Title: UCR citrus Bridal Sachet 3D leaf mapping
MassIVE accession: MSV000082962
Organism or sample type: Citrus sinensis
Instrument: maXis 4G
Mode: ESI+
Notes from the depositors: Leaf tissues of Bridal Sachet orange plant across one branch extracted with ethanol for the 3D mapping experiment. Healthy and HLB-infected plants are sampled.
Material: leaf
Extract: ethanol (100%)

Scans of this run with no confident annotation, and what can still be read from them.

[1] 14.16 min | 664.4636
major, above 25% of base peak | 664.4651 [C34H66NO11+ (precursor)]
moderate, 5-25% | 89.0598 [C4H9O2+]; 121.0647 [C8H9O+]; 133.0860 [C6H13O3+]; 177.1113; 233.1894; 277.2166 [C18H29O2+]; 647.4374 [C34H63O11+ loss of NH3]
minor, below 5% | 165.0910; 648.4360
Interpretation: Tentatively Oxtoxynol-10, CC(C)(C)CC(C)(C)c1ccc(OCCOCCOCCOCCOCCOCCOCCOCCOCCOCCO)cc1 (C34H62O11, [M+NH4]+). (p = 0.59).
Chance of each structure for C34H62O11 [M+NH4]+: Oxtoxynol-10, CC(C)(C)CC(C)(C)c1ccc(OCCOCCOCCOCCOCCOCCOCCOCCOCCOCCO)cc1: 0.59; CCCCCCCCc1ccc(OCCOCCOCCOCCOCCOCCOCCOCCOCCOCCO)cc1: 0.10; CCCCCC(C)(C)c1ccc(OCCOCCOCCOCCOCCOCCOCCOCCOCCOCCO)cc1: 0.04; not listed: 0.27

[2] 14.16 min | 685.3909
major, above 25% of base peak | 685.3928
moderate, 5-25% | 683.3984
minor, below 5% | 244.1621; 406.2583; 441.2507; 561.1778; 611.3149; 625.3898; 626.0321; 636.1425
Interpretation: Ion formula C34H62KO11+; adduct and structure open. Another ion of the same compound would help confirm this.

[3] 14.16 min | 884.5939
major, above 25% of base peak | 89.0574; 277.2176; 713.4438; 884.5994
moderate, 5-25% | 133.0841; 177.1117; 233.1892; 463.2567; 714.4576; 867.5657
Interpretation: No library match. Formula: undetermined. Losses from the precursor: NH3 to 867.5657.

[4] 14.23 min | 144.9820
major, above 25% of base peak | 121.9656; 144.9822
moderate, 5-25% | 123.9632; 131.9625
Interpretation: Reads as inorganic or metal-containing ion. (p = 0.80)

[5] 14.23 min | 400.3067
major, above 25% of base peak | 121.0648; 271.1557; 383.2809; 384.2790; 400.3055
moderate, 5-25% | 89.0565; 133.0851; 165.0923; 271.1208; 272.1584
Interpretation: Ion formula C22H42NO5+; adduct and structure open. This scan alone may not settle the call.

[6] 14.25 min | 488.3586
major, above 25% of base peak | 471.3323 [C26H47O7+ loss of NH3]; 488.3586 [C26H50NO7+ (precursor)]
moderate, 5-25% | 89.0591; 121.0643 [C8H9O+]; 133.0849; 165.0921; 233.1903; 277.2159; 359.2063 [C18H31O7+ (*c1ccc(OCCOCCOCCOCCOCCOCCO)cc1)]; 472.3374
Interpretation: [M+NH4]+ of C26H46O7, probably CC(C)(C)CC(C)(C)c1ccc(OCCOCCOCCOCCOCCOCCO)cc1. Class: Benzene and substituted derivatives. (p = 0.77).
Chance of each structure for C26H46O7 [M+NH4]+: CC(C)(C)CC(C)(C)c1ccc(OCCOCCOCCOCCOCCOCCO)cc1: 0.77; not listed: 0.23

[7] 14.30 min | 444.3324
major, above 25% of base peak | 315.1796 [C16H27O6+ (*c1ccc(OCCOCCOCCOCCOCCO)cc1)]; 427.3052 [C24H43O6+ loss of NH3]; 428.3066; 444.3312 [C24H46NO6+ (precursor)]
moderate, 5-25% | 89.0609; 121.0639 [C8H9O+]; 165.0927; 233.1934; 277.2183; 316.1859
Interpretation: [M+NH4]+ of C24H42O6, probably CC(C)(C)CC(C)(C)c1ccc(OCCOCCOCCOCCOCCO)cc1. Class: Benzene and substituted derivatives. (p = 0.73).
Chance of each structure for C24H42O6 [M+NH4]+: CC(C)(C)CC(C)(C)c1ccc(OCCOCCOCCOCCOCCO)cc1: 0.73; CCCCCC(C)(C)c1ccc(OCCOCCOCCOCCOCCO)cc1: 0.05; not listed: 0.22

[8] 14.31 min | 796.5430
major, above 25% of base peak | 796.5436
moderate, 5-25% | 89.0597 [C4H9O2+]; 133.0868 [C6H13O3+]; 165.0895; 177.1108; 233.1927; 277.2164 [C18H29O2+]; 625.3916; 779.5087 [C40H75O14+ loss of NH3]
minor, below 5% | 780.5375
Interpretation: Ion formula C40H78NO14+; adduct and structure open. (p = 0.96)

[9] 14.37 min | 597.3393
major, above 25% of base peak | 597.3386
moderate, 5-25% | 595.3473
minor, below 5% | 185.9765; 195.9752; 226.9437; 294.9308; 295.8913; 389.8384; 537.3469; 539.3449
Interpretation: Ion formula C30H54KO9+; adduct and structure open. Another ion of the same compound would help confirm this.

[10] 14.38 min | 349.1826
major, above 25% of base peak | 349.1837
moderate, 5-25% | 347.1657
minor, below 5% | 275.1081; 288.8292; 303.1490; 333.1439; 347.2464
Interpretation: Ion formula C14H30NaO8+; adduct and structure open. Another ion of the same compound would help confirm this.

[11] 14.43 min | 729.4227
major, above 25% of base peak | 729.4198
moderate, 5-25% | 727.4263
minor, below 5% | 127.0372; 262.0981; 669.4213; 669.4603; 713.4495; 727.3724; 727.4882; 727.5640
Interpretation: Best ion formula, uncertain: C39H62NaO11+. This scan alone may not settle the call.

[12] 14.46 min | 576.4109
major, above 25% of base peak | 559.3845 [C30H55O9+ loss of NH3]; 576.4112 [C30H58NO9+ (precursor)]
moderate, 5-25% | 133.0860 [C6H13O3+ (*CCOCCOCCO)]; 233.1917; 277.2163 [C18H29O2+ (*CCOCCOc1ccc(C(C)(C)CC(C)(C)C)cc1)]; 560.3868
minor, below 5% | 89.0593 [C4H9O2+ (*CCOCCO)]; 121.0642 [C8H9O+]; 177.1136; 447.2606 [C22H39O9+ (*c1ccc(OCCOCCOCCOCCOCCOCCOCCOCCO)cc1)]
Interpretation: [M+NH4]+ of C30H54O9, probably Anapoe-X-114, CC(C)(C)CC(C)(C)c1ccc(OCCOCCOCCOCCOCCOCCOCCOCCO)cc1. Class: Benzene and substituted derivatives. (p = 0.75).
Chance of each structure for C30H54O9 [M+NH4]+: Anapoe-X-114, CC(C)(C)CC(C)(C)c1ccc(OCCOCCOCCOCCOCCOCCOCCOCCO)cc1: 0.75; CCCCCCCCc1ccc(OCCOCCOCCOCCOCCOCCOCCOCCO)cc1: 0.04; not listed: 0.21

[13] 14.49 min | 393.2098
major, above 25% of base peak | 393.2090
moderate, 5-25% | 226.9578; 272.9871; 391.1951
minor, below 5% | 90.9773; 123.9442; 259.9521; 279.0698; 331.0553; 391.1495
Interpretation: Best ion formula, uncertain: C16H34NaO9+. Another ion of the same compound would help confirm this.

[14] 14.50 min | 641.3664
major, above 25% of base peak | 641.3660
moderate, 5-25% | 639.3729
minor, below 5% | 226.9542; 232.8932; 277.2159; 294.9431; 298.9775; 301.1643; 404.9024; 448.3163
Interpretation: Ion formula C32H58KO10+; adduct and structure open. Another ion of the same compound would help confirm this.

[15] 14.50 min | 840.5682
major, above 25% of base peak | 133.0850 [C6H13O3+]; 840.5712 [C42H82NO15+ (precursor)]
moderate, 5-25% | 89.0597 [C4H9O2+]; 121.0641 [C8H9O+]; 131.0715; 165.0878; 177.1152; 233.1867; 277.2162 [C18H29O2+]; 823.5402 [C42H79O15+ loss of NH3]
Interpretation: Ion formula C42H82NO15+; adduct and structure open. This scan alone may not settle the call. (p = 0.92)

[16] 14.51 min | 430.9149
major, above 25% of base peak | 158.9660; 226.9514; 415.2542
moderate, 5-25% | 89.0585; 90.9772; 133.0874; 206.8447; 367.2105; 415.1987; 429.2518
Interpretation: Reads as inorganic or metal-containing ion. This scan alone may not settle the call. (p = 0.78)

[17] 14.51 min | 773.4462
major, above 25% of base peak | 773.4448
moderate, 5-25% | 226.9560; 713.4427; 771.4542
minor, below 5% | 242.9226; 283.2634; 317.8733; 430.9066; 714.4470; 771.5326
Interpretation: Best ion formula, uncertain: C41H66NaO12+. This scan alone may not settle the call.

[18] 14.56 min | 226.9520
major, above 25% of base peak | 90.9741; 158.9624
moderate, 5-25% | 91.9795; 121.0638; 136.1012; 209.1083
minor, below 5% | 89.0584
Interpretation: Reads as inorganic or metal-containing ion. (p = 0.80)

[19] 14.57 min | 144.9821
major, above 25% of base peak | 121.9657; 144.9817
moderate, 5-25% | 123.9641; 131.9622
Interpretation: Reads as inorganic or metal-containing ion. (p = 0.80)

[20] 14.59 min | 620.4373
major, above 25% of base peak | 620.4373 [C32H62NO10+ (precursor)]
moderate, 5-25% | 89.0598 [C4H9O2+]; 121.0651 [C8H9O+]; 133.0849 [C6H13O3+]; 177.1123; 233.1910; 277.2163 [C18H29O2+]; 603.4109 [C32H59O10+ loss of NH3]
minor, below 5% | 165.0889; 604.4127
Interpretation: Tentatively Igepal CA, CC(C)(C)CC(C)(C)c1ccc(OCCOCCOCCOCCOCCOCCOCCOCCOCCO)cc1 (C32H58O10, [M+NH4]+). Class: Benzene and substituted derivatives. (p = 0.58).
Chance of each structure for C32H58O10 [M+NH4]+: Igepal CA, CC(C)(C)CC(C)(C)c1ccc(OCCOCCOCCOCCOCCOCCOCCOCCOCCO)cc1: 0.58; CCCCCCCCc1ccc(OCCOCCOCCOCCOCCOCCOCCOCCOCCO)cc1: 0.13; not listed: 0.29

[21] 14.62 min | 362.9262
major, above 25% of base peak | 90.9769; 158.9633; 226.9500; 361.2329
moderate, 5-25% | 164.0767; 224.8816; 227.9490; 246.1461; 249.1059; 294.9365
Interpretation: Reads as inorganic or metal-containing ion. This scan alone may not settle the call. (p = 0.78)

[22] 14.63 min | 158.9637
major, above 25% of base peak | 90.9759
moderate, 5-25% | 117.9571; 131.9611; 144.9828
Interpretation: Probably not a sample metabolite as such: salt cluster ion, C2H2O4Na3+. This scan alone may not settle the call. (p = 0.95)

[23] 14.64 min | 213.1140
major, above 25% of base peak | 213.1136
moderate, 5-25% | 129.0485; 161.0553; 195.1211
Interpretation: Best ion formula, uncertain: C12H13N4+. Another ion of the same compound would help confirm this.

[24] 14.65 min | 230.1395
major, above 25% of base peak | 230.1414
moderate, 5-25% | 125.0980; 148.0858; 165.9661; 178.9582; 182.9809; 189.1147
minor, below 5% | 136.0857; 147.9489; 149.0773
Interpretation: Ion formula C12H16N5+; adduct and structure open. This scan alone may not settle the call.

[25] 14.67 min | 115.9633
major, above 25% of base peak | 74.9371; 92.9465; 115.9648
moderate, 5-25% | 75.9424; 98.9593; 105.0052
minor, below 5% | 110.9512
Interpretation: Reads as inorganic or metal-containing ion. (p = 0.80)

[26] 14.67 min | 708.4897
major, above 25% of base peak | 89.0591 [C4H9O2+]; 133.0878; 233.1913; 277.2202; 708.4892 [C36H70NO12+ (precursor)]
moderate, 5-25% | 87.0430 [C4H7O2+]; 131.0688 [C6H11O3+]; 147.0817; 234.1982; 691.4645 [C36H67O12+ loss of NH3]
Interpretation: Best ion formula, uncertain: C36H70NO12+. (p = 0.60)

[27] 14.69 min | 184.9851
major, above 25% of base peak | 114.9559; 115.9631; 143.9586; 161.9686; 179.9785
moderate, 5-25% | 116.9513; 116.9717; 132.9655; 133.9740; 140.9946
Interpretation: Reads as inorganic or metal-containing ion. This scan alone may not settle the call. (p = 0.78)

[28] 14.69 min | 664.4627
major, above 25% of base peak | 664.4614 [C34H66NO11+ (precursor)]
moderate, 5-25% | 89.0587 [C4H9O2+]; 121.0643 [C8H9O+]; 133.0840 [C6H13O3+]; 149.0963 [C10H13O+]; 233.1902; 277.2166 [C18H29O2+]; 321.2353; 647.4374 [C34H63O11+ loss of NH3]; 648.4328 [C33H62NO11+ loss of CH4]
Interpretation: Best ion formula, uncertain: C34H66NO11+. Class: Phenol ethers. (p = 0.88)

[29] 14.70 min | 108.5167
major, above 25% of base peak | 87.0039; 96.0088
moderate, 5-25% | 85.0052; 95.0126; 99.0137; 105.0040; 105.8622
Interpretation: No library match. Formula: undetermined.

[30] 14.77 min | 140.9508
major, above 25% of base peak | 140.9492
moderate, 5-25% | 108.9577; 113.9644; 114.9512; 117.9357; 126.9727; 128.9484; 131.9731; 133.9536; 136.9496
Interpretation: Reads as inorganic or metal-containing ion. This scan alone may not settle the call. (p = 0.74)

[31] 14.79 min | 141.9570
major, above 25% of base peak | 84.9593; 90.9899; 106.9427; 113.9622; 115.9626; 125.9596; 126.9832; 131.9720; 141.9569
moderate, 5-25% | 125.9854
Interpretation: Reads as inorganic or metal-containing ion. This scan alone may not settle the call. (p = 0.78)

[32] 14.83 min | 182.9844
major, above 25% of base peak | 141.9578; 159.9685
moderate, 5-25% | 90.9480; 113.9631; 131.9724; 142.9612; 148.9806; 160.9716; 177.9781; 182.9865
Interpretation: Reads as inorganic or metal-containing ion. (p = 0.80)

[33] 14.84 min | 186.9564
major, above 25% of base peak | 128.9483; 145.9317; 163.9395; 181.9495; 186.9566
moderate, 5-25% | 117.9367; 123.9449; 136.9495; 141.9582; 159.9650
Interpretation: Reads as inorganic or metal-containing ion. (p = 0.80)

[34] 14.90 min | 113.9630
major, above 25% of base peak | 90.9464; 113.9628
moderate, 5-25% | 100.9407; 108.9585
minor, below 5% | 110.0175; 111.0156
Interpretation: Reads as inorganic or metal-containing ion. (p = 0.80)

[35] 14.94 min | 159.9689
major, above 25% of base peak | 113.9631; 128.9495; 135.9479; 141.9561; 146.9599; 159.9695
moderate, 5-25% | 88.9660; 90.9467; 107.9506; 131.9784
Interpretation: Reads as inorganic or metal-containing ion. This scan alone may not settle the call. (p = 0.78)
